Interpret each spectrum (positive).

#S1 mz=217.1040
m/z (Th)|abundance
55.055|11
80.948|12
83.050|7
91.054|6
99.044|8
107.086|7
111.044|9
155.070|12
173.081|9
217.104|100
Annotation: Low-mass fragments fit 107.086 C8H11+, 91.054 C7H7+, 55.055 C4H7+. RT = 1.8 min

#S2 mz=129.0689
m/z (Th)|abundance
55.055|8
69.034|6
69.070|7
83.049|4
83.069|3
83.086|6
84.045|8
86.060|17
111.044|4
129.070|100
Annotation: Low-mass fragments fit 55.055 C4H7+. RT = 2.6 min

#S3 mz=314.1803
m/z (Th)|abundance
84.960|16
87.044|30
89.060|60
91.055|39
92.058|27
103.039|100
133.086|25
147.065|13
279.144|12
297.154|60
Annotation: Likely magnesium adduct ion: MgC12H26N4O4+. RT = 2.1 min

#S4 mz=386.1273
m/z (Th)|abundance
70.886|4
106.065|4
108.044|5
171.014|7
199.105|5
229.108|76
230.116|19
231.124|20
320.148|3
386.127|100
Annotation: C18H20N5O3S+; most likely C18H19N5O3S as [M+H]+. No structure assigned. RT = 2.7 min.
Peak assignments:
386.127: C18H20N5O3S+ (precursor)
231.124: C12H15N4O+ (C6H5NO2S lost)
230.116: C12H14N4O+•
229.108: C12H13N4O+ (C6H7NO2S lost)
108.044: C6H6NO+
106.065: C7H8N+
Ranked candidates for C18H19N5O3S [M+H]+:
30% Nc1ccc(S(=O)(=O)Nc2nc3ccccc3nc2N2CCOCC2)cc1
70% none of these

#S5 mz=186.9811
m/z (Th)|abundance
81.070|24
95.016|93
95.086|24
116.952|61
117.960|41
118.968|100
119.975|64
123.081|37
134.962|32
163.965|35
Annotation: Reads as inorganic or metal-containing ion. This scan alone may not settle the call. RT = 2.4 min

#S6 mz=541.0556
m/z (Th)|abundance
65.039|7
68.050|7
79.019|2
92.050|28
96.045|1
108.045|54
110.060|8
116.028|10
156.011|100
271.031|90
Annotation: Possibly a dimer of the ion at 271.031. Low-mass fragments fit 110.060 C6H8NO+, 108.045 C6H6NO+, 92.050 C6H6N+, 68.050 C4H6N+, 65.039 C5H5+. RT = 2.3 min

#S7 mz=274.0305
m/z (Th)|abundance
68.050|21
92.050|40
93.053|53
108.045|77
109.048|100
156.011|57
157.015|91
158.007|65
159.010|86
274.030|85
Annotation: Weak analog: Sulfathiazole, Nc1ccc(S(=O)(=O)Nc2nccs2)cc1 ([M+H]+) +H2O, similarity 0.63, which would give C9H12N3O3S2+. Ranked ion formulas (unconfirmed): C9H12N3O3S2+ (79% of fragment height). The first would be C9H11N3O3S2 as [M+H]+. If C9H12N3O3S2+: main product ions: 157.015 C7H9S2+, 156.011 C6H6NO2S+, 108.045 C6H6NO+, 92.050 C6H6N+, 68.050 C4H6N+. RT = 2.3 min

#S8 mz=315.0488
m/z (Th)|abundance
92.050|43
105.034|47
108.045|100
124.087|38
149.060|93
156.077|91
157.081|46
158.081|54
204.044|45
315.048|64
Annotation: Low-mass fragments fit 156.077 C6H10N3O2+, 124.087 C6H10N3+, 108.045 C6H6NO+, 92.050 C6H6N+. RT = 2.5 min

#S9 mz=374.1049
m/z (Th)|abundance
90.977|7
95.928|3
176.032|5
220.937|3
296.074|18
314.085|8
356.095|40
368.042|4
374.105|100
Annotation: C13H21NNaO10+; most likely C13H21NO10 as [M+Na]+. No structure assigned. RT = 2.0 min.
Peak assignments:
374.105: C13H21NNaO10+ (precursor)
356.095: C13H19NNaO9+ (H2O lost)
314.085: C11H17NNaO8+ (C2H4O2 lost)
296.074: C11H15NNaO7+ (C2H6O3 lost)
176.032: C7H7NNaO3+ (C6H14O7 lost)
Ranked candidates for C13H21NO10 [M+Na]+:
21% N-Acetyl-9-O-acetylneuraminic acid, CC(=O)NC1C(O)CC(O)(C(=O)O)OC1C(O)C(O)COC(C)=O
18% CC(=O)NC1C(OC(C)=O)CC(O)(C(=O)O)OC1C(O)C(O)CO
11% 7-O-Acetyl-N-acetylneuraminic acid, CC(=O)NC1C(O)CC(O)(C(=O)O)OC1C(OC(C)=O)C(O)CO
4% CC(=O)N(C(C)=O)C1C(O)CC(O)(C(=O)O)OC1C(O)C(O)CO
46% none of these

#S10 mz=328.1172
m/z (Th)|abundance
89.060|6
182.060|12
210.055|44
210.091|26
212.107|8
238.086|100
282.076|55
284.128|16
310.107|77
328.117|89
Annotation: C18H18NO5+; most likely C18H17NO5 as [M+H]+. No structure assigned. RT = 2.2 min

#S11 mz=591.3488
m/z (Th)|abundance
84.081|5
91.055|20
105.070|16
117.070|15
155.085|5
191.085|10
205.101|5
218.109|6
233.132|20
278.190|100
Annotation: Low-mass fragments fit 155.085 C12H11+, 117.070 C9H9+, 105.070 C8H9+, 91.055 C7H7+. RT = 2.6 min

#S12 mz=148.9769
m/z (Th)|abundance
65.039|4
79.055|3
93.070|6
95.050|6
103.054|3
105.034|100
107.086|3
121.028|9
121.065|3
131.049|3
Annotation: Unassigned. RT = 1.8 min

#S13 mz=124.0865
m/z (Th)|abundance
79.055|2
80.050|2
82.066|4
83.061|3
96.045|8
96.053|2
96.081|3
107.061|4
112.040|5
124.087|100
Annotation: Ion formula probably C6H10N3+. This spectrum alone may not be enough to confirm it. RT = 2.3 min

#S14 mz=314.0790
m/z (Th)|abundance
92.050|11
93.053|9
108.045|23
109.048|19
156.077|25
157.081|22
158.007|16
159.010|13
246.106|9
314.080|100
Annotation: Low-mass fragments fit 156.077 C6H10N3O2+, 108.045 C6H6NO+, 92.050 C6H6N+. RT = 2.5 min

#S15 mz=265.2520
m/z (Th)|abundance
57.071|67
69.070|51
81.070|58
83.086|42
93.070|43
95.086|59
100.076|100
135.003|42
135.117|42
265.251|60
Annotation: Ion formula C18H33O+; adduct and structure open. RT = 1.8 min.
Peak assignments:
265.251: C18H33O+ (precursor)
135.117: C10H15+ (C8H18O lost)
95.086: C7H11+ (C11H22O lost)
93.070: C7H9+ (C11H24O lost)
83.086: C6H11+ (C12H22O lost)
81.070: C6H9+ (C12H24O lost)
69.070: C5H9+ (C13H24O lost)
57.071: C4H9+

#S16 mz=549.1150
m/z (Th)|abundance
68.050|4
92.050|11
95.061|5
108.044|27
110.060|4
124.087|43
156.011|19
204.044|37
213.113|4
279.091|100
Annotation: Low-mass fragments fit 124.087 C6H10N3+, 92.050 C6H6N+. RT = 2.3 min

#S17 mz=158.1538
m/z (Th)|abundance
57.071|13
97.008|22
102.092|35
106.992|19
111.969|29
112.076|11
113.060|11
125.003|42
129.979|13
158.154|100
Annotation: C9H20NO+; most likely C9H19NO as [M+H]+. No structure assigned. RT = 1.8 min

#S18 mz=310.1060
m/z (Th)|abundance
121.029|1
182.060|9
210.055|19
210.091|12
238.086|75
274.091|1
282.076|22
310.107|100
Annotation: Ion formula probably C18H16NO4+. RT = 2.2 min

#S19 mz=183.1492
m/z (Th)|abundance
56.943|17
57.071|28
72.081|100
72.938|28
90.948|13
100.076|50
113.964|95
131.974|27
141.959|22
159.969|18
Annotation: Reads as inorganic or metal-containing ion. This scan alone may not settle the call. RT = 2.5 min

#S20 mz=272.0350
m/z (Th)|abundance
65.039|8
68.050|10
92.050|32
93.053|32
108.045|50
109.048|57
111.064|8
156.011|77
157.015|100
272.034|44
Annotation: Likely sulfamethizole, Cc1nnc(NS(=O)(=O)c2ccc(N)cc2)s1 (C9H10N4O2S2, [M+H]+). What was isolated is the M+1 isotope of that ion. RT = 2.3 min

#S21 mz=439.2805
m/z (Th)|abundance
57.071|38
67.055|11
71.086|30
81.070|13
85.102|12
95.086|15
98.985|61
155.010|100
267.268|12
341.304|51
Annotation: Tentatively the lipid LPA 18:0 (C21H43O7P, [M+H]+). RT = 2.6 min.
Peak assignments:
267.268: C18H35O+ (C3H9O6P lost)
155.010: C3H8O5P+
98.985: H4O4P+
95.086: C7H11+
85.102: C6H13+
81.070: C6H9+
71.086: C5H11+
67.055: C5H7+
57.071: C4H9+

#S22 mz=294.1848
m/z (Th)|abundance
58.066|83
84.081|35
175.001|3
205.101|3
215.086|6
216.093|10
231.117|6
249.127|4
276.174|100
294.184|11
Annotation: Tentatively E-10-Hydroxyamitriptyline, CN(C)CCC=C1c2ccccc2CC(O)c2ccccc21 (C20H23NO, [M+H]+). RT = 2.5 min.
Peak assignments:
294.184: C20H24NO+ (precursor)
276.174: C20H22N+ (H2O lost)
231.117: C18H15+ (C2H9NO lost)
84.081: C5H10N+
58.066: C3H8N+
Ranked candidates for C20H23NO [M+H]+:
69% E-10-Hydroxyamitriptyline, CN(C)CCC=C1c2ccccc2CC(O)c2ccccc21
7% CN(C)CCCC1(O)c2ccccc2C=Cc2ccccc21
24% none of these

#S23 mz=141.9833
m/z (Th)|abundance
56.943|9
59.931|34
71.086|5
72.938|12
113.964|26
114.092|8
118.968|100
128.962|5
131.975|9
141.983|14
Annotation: Reads as inorganic or metal-containing ion. RT = 2.6 min

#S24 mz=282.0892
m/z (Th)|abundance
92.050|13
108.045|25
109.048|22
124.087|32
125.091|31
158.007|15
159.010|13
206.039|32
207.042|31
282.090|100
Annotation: Low-mass fragments fit 124.087 C6H10N3+, 108.045 C6H6NO+, 92.050 C6H6N+. RT = 2.3 min

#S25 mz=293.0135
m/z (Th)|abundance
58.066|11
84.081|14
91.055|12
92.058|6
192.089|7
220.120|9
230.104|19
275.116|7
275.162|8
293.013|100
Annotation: Ion formula C9H10N4NaO2S2+; adduct and structure open. This ion alone may not settle the call. RT = 2.5 min

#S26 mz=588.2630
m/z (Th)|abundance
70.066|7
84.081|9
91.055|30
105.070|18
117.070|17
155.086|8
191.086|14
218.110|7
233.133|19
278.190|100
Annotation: Ranked ion formulas (unconfirmed): C40H34N3O2+ (94% of fragment height). Low-mass fragments fit 155.086 C12H11+, 117.070 C9H9+, 105.070 C8H9+, 91.055 C7H7+, 84.081 C5H10N+, 70.066 C4H8N+. RT = 2.6 min

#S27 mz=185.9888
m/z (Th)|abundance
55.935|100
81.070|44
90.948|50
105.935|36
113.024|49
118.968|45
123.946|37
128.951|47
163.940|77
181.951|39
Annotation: Reads as inorganic or metal-containing ion. RT = 2.0 min

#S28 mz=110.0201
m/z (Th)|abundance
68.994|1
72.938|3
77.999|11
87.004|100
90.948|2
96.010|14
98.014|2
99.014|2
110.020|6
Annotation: Likely magnesium adduct ion: MgC2H4N3O+. RT = 2.6 min

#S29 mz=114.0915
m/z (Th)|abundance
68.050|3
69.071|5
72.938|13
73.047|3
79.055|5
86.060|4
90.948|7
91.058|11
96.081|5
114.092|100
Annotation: C6H12NO+; most likely C6H11NO as [M+H]+. No structure assigned. RT = 2.3 min

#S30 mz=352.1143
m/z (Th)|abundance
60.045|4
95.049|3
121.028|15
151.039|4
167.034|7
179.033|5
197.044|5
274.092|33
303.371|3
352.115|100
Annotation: Low-mass fragments fit 95.049 C6H7O+, 60.045 C2H6NO+. RT = 2.5 min

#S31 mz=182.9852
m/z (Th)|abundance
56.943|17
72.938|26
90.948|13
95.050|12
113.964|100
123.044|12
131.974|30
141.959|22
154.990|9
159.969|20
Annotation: Reads as inorganic or metal-containing ion. RT = 2.3 min

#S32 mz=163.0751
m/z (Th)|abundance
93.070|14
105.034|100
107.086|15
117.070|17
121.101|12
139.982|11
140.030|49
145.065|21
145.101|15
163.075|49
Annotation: C10H11O2+; most likely C10H10O2 as [M+H]+. No structure assigned. RT = 2.6 min.
Peak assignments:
163.075: C10H11O2+ (precursor)
145.065: C10H9O+ (H2O lost)
117.070: C9H9+ (CH2O2 lost)
107.086: C8H11+ (C2O2 lost)
105.034: C7H5O+ (C3H6O lost)
93.070: C7H9+ (C3H2O2 lost)
Ranked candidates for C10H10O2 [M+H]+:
34% Benzoylacetone, CC(=O)CC(=O)c1ccccc1
7% Allyl benzoate, C=CCOC(=O)c1ccccc1
4% 4-methyl-3-phenyloxetan-2-one, CC1OC(=O)C1c1ccccc1
55% none of these

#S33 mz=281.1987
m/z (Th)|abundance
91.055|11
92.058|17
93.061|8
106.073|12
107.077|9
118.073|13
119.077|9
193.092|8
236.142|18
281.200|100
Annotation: Losses from the precursor: C2H7N to 236.142. Low-mass fragments fit 91.055 C7H7+. RT = 2.6 min

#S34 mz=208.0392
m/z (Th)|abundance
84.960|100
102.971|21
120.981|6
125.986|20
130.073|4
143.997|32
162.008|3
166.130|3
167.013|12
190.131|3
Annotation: Likely calcium adduct ion: CaC7H10N3O2+. RT = 2.7 min

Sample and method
Mass spectrometer: Q Exactive Plus
Preparation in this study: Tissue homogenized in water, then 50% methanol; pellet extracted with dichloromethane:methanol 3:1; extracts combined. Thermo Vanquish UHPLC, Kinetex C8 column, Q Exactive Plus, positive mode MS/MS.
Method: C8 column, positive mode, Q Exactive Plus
Run type: standard
Title: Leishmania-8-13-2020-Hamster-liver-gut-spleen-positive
